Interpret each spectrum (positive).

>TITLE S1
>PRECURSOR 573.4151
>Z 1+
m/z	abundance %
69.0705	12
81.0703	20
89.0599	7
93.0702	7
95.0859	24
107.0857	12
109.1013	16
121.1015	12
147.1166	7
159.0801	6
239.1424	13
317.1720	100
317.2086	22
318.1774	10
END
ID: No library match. No formula scored well. Fragments with one fitting formula: 147.1166 C11H15+, 109.1013 C8H13+, 107.0857 C8H11+, 95.0859 C7H11+, 93.0702 C7H9+, 89.0599 C4H9O2+, 81.0703 C6H9+, 69.0705 C5H9+. RT 8.7 min.

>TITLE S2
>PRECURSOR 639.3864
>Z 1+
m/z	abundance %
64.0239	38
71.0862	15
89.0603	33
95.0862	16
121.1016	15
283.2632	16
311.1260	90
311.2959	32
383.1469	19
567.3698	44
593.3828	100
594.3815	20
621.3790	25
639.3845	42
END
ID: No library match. No formula scored well. Fragments with one fitting formula: 95.0862 C7H11+, 89.0603 C4H9O2+. RT 8.7 min.

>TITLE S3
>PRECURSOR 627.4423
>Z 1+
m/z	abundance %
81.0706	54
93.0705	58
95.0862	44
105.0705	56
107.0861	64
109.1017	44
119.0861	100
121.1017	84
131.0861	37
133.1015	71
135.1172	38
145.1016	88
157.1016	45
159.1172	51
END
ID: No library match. No formula scored well. Fragments with one fitting formula: 159.1172 C12H15+, 157.1016 C12H13+, 119.0861 C9H11+, 109.1017 C8H13+, 107.0861 C8H11+, 105.0705 C8H9+, 95.0862 C7H11+, 93.0705 C7H9+. RT 8.7 min.

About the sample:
Source: Euphorbiaceae
MS platform: Q-Exactive Plus
Preparation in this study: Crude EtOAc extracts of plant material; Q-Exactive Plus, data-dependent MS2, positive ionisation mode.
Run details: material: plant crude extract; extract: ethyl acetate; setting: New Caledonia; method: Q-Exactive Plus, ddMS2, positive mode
Project: New Caledonian Euphorbiaceae part1
Repository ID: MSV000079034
